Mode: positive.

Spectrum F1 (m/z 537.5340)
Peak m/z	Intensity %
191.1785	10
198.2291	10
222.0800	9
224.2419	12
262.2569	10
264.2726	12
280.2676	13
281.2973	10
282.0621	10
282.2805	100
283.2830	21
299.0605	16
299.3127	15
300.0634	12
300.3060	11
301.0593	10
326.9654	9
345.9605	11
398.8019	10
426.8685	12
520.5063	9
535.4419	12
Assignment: Main product ions: 520.5063 C34H66NO2+, 282.2805 C18H36NO+, 281.2973 C18H37N2+, 191.1785 C14H23+. Tentative composition C34H69N2O2+. Some main peaks are unassigned, so the spectrum may be mixed. Elutes at 11.6 min.

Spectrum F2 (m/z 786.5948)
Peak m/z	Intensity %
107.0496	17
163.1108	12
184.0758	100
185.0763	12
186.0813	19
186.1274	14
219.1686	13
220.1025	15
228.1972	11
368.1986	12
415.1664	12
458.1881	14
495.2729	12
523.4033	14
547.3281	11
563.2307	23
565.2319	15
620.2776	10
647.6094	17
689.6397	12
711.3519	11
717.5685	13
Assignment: Tentative composition C44H85NO8P+. A better scan would help confirm this. Confidence 0.88. Elutes at 11.7 min.

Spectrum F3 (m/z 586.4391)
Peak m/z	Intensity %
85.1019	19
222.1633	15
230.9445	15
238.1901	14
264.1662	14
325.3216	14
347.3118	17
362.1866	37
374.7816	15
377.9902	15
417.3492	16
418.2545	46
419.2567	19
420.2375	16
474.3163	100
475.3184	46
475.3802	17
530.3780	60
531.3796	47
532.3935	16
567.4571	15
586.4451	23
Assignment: Mass differences fit C4H8 to 530.3780. Tentative composition C38H56N3O2+. A better scan would help confirm this. Confidence 0.88. Elutes at 11.7 min.

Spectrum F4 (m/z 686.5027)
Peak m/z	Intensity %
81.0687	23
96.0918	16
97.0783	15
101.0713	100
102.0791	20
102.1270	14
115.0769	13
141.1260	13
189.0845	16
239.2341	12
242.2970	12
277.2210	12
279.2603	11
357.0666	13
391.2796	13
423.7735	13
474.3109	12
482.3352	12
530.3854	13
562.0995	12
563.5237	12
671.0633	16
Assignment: Fragments with one fitting formula: 102.1270 C6H16N+, 101.0713 C4H9N2O+. Elutes at 11.8 min.

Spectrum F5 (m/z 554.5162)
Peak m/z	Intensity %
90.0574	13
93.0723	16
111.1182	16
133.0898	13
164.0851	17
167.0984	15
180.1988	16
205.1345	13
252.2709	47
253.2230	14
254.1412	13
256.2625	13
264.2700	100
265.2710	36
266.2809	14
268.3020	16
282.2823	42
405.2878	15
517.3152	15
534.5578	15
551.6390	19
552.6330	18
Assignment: Assigned ions: 268.3020 C18H38N+, 264.2700 C18H34N+, 256.2625 C16H34NO+, 111.1182 C8H15+. Likely the lipid Cer 34:1;O3 (C34H67NO4, [M+H]+). Some main peaks are unassigned, so the spectrum may be mixed. Elutes at 11.8 min.

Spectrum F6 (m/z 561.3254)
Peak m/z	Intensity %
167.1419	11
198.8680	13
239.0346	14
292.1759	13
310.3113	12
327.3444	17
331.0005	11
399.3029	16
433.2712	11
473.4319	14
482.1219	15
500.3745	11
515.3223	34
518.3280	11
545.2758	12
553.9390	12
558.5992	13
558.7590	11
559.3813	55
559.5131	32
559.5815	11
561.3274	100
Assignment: Mass differences fit CH2O2 to 515.3223. Elutes at 11.9 min.

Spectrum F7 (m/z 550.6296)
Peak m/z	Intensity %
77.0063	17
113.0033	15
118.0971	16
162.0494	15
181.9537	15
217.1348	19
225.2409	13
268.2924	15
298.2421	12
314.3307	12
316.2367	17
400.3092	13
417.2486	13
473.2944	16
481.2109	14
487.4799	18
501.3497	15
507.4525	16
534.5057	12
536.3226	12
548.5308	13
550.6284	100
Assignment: Tentative composition C38H80N+. A better scan would help confirm this. Some main peaks are unassigned, so the spectrum may be mixed. Elutes at 12.1 min.

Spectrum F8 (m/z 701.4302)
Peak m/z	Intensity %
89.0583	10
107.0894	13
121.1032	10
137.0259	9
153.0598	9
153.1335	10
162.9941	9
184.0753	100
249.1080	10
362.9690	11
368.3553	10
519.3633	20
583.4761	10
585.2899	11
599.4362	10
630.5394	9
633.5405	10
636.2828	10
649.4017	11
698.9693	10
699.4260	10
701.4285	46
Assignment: Candidate ion formulas, none certain: C43H59ClFN4O+ (69% of fragment height). Elutes at 12.3 min.

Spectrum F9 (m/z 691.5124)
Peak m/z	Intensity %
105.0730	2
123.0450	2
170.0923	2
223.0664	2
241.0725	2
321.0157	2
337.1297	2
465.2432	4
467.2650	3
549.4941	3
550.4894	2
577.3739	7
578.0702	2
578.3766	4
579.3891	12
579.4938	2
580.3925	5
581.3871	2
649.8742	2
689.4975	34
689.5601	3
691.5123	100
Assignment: Tentative composition C39H72NaO8+. Another ion of the same compound would help confirm this. Elutes at 12.3 min.

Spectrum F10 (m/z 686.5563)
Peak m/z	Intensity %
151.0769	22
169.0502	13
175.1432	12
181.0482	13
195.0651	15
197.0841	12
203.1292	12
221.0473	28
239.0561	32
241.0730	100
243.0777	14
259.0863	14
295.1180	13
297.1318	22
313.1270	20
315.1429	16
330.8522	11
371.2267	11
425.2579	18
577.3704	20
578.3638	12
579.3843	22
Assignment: Assigned ions: 313.1270 C15H21O7+, 297.1318 C15H21O6+, 239.0561 C11H11O6+. Tentative composition C39H76NO8+. Elutes at 12.3 min.

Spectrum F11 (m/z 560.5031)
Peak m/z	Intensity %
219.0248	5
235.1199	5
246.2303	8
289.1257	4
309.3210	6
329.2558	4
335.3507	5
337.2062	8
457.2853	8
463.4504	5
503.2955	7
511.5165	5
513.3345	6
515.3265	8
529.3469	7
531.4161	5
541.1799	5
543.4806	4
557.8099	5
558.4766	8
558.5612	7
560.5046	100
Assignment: Composition C34H67NNaO3+; not identified further. Another ion of the same compound would help confirm this. Elutes at 12.6 min.

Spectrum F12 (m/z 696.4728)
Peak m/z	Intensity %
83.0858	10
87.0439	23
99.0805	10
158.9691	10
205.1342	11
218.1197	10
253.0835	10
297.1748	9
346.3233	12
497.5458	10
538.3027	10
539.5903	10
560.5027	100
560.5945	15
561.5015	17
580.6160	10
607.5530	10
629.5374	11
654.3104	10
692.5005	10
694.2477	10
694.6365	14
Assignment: Fragments with one fitting formula: 87.0439 C4H7O2+, 83.0858 C6H11+. Elutes at 12.6 min.

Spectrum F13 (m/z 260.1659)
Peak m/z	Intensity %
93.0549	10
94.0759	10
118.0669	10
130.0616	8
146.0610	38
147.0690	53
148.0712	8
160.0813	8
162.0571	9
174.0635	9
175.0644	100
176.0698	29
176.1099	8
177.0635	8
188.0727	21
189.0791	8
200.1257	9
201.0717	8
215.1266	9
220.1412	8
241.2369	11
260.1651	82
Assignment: Composition C16H22NO2+; not identified further. Elutes at 12.8 min.

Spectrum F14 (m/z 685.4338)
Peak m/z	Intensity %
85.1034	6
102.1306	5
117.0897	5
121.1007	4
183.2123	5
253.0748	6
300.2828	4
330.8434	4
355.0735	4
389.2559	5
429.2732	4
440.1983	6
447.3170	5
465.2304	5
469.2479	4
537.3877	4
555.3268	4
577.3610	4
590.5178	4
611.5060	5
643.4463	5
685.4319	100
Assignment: Composition C42H63NaO4P+; not identified further. Another ion of the same compound would help confirm this. Elutes at 12.8 min.

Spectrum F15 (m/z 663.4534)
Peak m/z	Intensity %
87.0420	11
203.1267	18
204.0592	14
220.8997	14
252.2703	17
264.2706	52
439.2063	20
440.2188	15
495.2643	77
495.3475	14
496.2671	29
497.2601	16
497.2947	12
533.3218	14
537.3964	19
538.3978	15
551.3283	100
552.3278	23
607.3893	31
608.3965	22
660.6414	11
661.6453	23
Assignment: Mass differences fit C4H8 to 607.3893. Tentatively Tris(2,4-di-tert-butylphenyl)phosphate, CC(C)(C)c1ccc(OP(=O)(Oc2ccc(C(C)(C)C)cc2C(C)(C)C)Oc2ccc(C(C)(C)C)cc2C(C)(C)C)c(C(C)(C)C)c1 or a related isomer (C42H63O4P, [M+H]+). Elutes at 12.8 min.

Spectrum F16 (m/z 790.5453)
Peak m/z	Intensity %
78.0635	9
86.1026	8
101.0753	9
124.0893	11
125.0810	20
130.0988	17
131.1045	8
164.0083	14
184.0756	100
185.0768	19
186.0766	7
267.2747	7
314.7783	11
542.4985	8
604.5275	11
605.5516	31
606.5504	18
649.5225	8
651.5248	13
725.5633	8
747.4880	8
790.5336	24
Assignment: Tentative composition C45H77NO8P+. A better scan would help confirm this. Confidence 0.72. Elutes at 13.2 min.

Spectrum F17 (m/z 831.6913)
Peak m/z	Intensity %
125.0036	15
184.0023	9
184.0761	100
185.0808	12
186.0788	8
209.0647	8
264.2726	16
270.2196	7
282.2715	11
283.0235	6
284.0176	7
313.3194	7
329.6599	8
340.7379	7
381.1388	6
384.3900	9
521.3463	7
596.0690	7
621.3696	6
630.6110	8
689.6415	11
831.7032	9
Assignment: Tentatively the lipid SM 42:1;O3 (C47H95N2O7P, [M+H]+). A better scan would help confirm this. Confidence 0.70. Elutes at 13.4 min.

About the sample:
Study organism: Homo sapiens
Acquired on: maXis
Preparation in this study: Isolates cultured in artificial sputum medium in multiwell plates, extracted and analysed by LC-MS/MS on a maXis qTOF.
Medium: artificial sputum medium
Material: culture
Dataset: CF Strains ASM Media
